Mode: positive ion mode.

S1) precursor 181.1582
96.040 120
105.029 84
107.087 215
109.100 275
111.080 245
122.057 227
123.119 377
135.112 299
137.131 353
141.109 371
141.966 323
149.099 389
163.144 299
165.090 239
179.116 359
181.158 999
Ion formula C12H21O+; adduct and structure open. A better scan would help confirm this. Much of the strong signal is not assigned to this ion. RT = 5.3 min

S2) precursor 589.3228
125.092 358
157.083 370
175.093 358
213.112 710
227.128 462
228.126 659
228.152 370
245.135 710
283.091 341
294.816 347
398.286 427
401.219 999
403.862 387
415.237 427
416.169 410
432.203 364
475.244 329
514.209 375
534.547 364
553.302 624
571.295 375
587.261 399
Ion formula C29H49O12+; adduct and structure open. A better scan would help confirm this. Much of the strong signal is not assigned to this ion. RT = 5.2 min

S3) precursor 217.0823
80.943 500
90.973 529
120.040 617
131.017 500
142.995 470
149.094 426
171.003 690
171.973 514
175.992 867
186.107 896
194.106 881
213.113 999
Ion formula C11H14NaO3+; adduct and structure open. Another ion of the same compound would help confirm this. Much of the strong signal is not assigned to this ion. RT = 5.4 min

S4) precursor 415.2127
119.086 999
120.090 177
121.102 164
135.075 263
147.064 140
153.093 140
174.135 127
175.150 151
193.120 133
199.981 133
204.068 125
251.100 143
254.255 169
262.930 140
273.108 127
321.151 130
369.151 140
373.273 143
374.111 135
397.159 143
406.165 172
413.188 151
Best ion formula, uncertain: C24H31O6+. Much of the strong signal is not assigned to this ion. RT = 5.3 min

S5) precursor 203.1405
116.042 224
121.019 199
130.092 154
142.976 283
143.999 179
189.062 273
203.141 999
Best ion formula, uncertain: C12H20NaO+. Another ion of the same compound would help confirm this. RT = 5.3 min

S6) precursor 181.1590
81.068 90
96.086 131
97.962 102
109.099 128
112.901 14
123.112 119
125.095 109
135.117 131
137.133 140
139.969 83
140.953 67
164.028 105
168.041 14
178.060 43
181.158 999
Best ion formula, uncertain: C12H21O+. RT = 5.3 min

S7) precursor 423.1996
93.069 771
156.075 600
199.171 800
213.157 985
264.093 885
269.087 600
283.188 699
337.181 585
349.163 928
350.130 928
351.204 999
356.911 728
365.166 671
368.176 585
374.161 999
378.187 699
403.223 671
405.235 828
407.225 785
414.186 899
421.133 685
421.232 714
Best ion formula, uncertain: C20H32NaO8+. Another ion of the same compound would help confirm this. RT = 5.2 min

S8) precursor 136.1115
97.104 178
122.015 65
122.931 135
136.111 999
Ion formula C9H14N+; adduct and structure open. A better scan would help confirm this. RT = 5.3 min

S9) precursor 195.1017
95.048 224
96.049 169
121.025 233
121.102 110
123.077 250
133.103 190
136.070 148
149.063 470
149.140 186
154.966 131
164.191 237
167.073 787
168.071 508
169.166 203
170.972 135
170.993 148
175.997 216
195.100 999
Ion C11H15O3+, likely [M+H]+ of C11H14O3; structure open. Much of the strong signal is not assigned to this ion. RT = 5.3 min

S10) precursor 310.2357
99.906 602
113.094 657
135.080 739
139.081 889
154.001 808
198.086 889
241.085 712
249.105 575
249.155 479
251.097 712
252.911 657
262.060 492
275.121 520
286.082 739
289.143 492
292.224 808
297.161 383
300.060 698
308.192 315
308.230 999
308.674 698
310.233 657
Best ion formula, uncertain: C16H33NNaO3+. Another ion of the same compound would help confirm this. Much of the strong signal is not assigned to this ion. RT = 5.3 min

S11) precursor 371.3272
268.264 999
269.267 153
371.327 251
Best ion formula, uncertain: C21H43N2O3+. RT = 5.2 min.
Assigned peaks: 371.327 C21H43N2O3+ precursor | 268.264 C17H34NO+

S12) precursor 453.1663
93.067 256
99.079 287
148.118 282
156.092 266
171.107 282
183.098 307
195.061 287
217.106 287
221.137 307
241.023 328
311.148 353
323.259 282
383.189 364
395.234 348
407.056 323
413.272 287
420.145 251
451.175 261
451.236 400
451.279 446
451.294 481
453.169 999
Best ion formula, uncertain: C24H30KO6+. Another ion of the same compound would help confirm this. Much of the strong signal is not assigned to this ion. RT = 5.3 min

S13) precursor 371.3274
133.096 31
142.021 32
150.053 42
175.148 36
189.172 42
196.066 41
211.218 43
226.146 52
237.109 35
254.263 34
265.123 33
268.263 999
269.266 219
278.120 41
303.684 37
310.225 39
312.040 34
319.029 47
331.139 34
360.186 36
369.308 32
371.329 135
Best ion formula, uncertain: C21H43N2O3+. A better scan would help confirm this. RT = 5.3 min.
Assigned peaks: 371.329 C21H43N2O3+ precursor | 268.263 C17H34NO+ | 211.218 C13H27N2+

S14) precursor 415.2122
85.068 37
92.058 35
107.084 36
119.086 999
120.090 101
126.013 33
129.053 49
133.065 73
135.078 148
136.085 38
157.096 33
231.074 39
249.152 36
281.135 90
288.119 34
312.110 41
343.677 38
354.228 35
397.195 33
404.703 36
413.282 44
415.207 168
Ion C24H31O6+, likely [M+H]+ of C24H30O6; structure open. RT = 5.3 min.
Assigned peaks: 415.207 C24H31O6+ precursor | 133.065 C9H9O+ | 129.053 C6H9O3+ | 119.086 C9H11+

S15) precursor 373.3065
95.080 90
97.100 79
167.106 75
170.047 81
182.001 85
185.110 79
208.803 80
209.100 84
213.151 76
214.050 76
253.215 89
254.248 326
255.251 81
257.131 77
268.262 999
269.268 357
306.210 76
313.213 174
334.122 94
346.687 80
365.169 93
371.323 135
[M+H]+ of C20H40N2O4; a weak lead is CCCCCCCCCCCCCC(=O)NCCN(CCO)CC(=O)O or something close to it. Likely class: Carboxylic acids and derivatives. A better scan would help confirm this. RT = 5.2 min.
Chance of each structure for C20H40N2O4 [M+H]+: 52% CCCCCCCCCCCCCC(=O)NCCN(CCO)CC(=O)O | 48% something else
Assigned peaks: 268.262 C17H34NO+ | 254.248 C16H32NO+ | 253.215 C16H29O2+ | 167.106 C10H15O2+ | 97.100 C7H13+

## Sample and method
Organism or sample type: Homo sapiens
Mass spectrometer: maXis
Study design: Molecular traces left on hands and phones were sampled from volunteers, repeated 4 months after a first collection. The study asks how stable personal skin and lifestyle chemistry is on hands and phones over time.
Extract: ethanol-water (1:1)
Method: maXis Impact, ESI positive
Material: phone surface swab
Time: 4 months after first collection (Time2)
Project: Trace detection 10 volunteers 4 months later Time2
